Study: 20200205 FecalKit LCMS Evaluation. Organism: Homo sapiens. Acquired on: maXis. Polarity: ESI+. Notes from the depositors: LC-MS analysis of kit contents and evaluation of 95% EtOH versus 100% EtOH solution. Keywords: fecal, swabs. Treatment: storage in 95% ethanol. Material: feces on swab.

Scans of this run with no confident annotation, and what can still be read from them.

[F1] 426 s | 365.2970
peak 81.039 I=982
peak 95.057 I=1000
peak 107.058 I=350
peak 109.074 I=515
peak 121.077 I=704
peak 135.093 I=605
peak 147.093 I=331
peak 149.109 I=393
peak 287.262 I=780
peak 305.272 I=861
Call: Unassigned.

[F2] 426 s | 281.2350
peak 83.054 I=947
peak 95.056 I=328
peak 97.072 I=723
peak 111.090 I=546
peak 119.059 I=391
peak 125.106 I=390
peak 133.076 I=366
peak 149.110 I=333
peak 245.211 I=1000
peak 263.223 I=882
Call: Neutral losses: H2O to 263.223.

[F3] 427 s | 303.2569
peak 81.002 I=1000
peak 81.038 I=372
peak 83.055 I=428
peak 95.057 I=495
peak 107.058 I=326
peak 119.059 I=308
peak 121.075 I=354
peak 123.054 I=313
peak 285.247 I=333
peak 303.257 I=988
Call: Unassigned.

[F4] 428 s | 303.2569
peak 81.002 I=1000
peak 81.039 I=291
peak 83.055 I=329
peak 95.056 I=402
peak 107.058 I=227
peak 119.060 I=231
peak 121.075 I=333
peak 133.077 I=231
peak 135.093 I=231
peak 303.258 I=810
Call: Unknown.

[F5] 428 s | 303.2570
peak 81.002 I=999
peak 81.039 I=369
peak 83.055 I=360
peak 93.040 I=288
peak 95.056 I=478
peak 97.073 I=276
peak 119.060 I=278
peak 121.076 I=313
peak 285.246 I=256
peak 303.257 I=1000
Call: Neutral losses: H2O to 285.246.

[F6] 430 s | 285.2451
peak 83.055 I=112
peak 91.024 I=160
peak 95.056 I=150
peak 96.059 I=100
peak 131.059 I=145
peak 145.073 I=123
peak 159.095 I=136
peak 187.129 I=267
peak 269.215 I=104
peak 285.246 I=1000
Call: Unknown.

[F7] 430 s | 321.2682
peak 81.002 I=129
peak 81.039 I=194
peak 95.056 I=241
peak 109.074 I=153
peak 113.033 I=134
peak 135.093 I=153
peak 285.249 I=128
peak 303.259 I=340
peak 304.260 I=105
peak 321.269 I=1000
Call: No annotation.

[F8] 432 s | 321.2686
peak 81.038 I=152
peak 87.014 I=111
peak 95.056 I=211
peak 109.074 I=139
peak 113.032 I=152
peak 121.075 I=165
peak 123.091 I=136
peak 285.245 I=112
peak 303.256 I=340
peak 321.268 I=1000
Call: Neutral losses: H2O to 303.256, 2 H2O to 285.245.

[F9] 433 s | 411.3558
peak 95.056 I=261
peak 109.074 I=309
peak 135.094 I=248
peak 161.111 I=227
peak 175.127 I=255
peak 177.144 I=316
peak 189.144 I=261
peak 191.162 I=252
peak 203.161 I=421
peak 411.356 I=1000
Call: No annotation.

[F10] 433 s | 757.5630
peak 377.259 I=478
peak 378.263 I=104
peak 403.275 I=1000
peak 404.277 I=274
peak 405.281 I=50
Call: Tentative formulas, best first: C41H77N2O10+ (93% of fragment height).

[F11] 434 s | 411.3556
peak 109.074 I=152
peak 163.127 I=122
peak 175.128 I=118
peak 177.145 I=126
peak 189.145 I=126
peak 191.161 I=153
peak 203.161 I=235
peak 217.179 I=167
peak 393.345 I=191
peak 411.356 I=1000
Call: Not annotated.

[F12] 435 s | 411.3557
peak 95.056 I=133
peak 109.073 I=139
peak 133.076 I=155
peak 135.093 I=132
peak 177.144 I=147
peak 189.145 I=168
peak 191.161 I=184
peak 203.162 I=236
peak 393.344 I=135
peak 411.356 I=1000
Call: Neutral losses: H2O to 393.344. Fragments with one fitting formula: 133.076 C8H9N2+.

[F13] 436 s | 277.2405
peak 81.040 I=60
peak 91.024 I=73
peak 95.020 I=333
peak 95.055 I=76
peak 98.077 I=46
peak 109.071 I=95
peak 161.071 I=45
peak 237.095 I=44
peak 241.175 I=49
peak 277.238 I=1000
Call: Unknown.

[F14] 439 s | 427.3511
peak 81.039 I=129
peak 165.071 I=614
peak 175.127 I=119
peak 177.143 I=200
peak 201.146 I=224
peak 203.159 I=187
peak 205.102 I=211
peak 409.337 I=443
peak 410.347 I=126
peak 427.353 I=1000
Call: Neutral losses: H2O to 409.337.

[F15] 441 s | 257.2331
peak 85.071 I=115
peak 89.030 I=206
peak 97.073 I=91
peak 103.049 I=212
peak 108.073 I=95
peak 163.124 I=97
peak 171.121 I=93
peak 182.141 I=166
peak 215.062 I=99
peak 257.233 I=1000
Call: Unassigned.

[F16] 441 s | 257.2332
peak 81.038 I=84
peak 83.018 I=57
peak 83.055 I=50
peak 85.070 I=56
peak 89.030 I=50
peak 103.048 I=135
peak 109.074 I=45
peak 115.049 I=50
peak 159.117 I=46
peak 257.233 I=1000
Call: Unassigned.

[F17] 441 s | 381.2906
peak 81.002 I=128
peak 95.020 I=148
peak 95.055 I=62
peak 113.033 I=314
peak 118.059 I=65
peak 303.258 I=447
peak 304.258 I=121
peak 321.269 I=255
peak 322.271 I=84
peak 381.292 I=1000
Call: Neutral losses: C2H4O2 to 321.269.

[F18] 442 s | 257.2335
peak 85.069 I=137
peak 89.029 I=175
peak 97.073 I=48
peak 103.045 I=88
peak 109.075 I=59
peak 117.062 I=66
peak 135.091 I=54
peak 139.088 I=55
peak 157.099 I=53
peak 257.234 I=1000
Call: Not annotated.

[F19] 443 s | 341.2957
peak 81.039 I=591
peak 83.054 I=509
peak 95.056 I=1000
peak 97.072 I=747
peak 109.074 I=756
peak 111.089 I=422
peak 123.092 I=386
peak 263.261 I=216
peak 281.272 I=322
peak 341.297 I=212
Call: Neutral losses: C2H4O2 to 281.272. Fragments with one fitting formula: 123.092 C7H11N2+.

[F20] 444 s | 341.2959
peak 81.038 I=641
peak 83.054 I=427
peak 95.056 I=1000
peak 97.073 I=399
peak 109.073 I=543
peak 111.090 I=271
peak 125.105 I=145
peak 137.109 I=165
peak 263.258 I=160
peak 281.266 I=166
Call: No annotation.

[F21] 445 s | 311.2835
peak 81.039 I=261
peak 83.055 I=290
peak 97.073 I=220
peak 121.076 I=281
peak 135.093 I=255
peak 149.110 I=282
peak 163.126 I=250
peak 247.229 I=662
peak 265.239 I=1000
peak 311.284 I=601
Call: Neutral losses: C2H6O to 265.239.

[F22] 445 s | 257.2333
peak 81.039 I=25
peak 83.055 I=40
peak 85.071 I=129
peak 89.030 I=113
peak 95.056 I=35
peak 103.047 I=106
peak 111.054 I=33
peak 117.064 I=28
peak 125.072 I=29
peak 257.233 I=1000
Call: Not annotated.

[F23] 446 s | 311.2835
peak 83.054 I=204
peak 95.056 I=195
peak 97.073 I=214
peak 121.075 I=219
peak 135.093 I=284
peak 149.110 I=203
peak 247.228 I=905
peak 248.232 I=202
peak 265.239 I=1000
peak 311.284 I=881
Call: Neutral losses: C2H6O to 265.239.

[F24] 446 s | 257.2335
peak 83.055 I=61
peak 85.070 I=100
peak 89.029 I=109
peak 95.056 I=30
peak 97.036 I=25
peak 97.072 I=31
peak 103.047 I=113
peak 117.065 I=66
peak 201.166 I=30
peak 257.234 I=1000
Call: No confident match or formula.

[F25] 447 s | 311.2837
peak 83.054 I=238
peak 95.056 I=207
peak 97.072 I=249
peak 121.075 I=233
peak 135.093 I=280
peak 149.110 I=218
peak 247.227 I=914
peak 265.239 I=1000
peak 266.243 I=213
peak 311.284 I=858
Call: No annotation.

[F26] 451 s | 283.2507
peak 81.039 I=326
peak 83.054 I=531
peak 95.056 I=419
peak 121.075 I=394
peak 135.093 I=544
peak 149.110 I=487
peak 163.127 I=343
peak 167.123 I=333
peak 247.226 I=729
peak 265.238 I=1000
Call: Neutral losses: H2O to 265.238.

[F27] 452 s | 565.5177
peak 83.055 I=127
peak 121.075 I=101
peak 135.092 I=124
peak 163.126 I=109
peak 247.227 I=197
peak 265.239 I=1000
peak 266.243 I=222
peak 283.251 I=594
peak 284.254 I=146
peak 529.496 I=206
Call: Neutral losses: 2 H2O to 529.496. Fragments with one fitting formula: 135.092 C8H11N2+, 121.075 C7H9N2+.

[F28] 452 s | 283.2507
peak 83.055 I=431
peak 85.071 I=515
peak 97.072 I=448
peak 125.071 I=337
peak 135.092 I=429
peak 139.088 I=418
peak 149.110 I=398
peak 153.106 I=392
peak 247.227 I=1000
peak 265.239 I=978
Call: Neutral losses: H2O to 265.239, 2 H2O to 247.227. Fragments with one fitting formula: 125.071 C6H9N2O+.

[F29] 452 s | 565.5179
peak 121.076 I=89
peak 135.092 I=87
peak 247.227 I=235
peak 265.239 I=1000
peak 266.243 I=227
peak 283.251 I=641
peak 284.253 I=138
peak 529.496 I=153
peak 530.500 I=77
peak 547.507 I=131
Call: Neutral losses: H2O to 547.507, 2 H2O to 529.496. Fragments with one fitting formula: 121.076 C7H9N2+.

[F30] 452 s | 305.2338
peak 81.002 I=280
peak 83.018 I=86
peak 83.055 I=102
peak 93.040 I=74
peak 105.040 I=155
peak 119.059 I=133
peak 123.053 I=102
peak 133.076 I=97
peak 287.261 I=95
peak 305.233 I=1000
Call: Fragments with one fitting formula: 133.076 C8H9N2+.

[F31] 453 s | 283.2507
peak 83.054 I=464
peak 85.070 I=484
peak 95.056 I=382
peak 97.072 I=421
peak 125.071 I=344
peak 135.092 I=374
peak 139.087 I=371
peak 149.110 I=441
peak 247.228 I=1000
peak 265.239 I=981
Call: Neutral losses: H2O to 265.239, 2 H2O to 247.228. Fragments with one fitting formula: 139.087 C7H11N2O+.

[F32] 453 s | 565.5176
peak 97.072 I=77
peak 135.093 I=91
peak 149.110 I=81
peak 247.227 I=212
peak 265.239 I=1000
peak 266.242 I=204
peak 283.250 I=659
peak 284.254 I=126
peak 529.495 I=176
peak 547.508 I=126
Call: Neutral losses: 2 H2O to 529.495.

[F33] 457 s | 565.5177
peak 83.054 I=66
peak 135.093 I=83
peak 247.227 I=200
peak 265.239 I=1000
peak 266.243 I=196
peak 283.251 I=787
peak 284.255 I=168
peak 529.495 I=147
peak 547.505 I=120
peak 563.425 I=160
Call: Neutral losses: H2O to 547.505, 2 H2O to 529.495.

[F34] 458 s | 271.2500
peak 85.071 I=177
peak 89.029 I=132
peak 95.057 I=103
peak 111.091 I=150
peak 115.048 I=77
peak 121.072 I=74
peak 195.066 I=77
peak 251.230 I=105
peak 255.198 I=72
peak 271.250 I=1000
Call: Fragments with one fitting formula: 111.091 C6H11N2+.
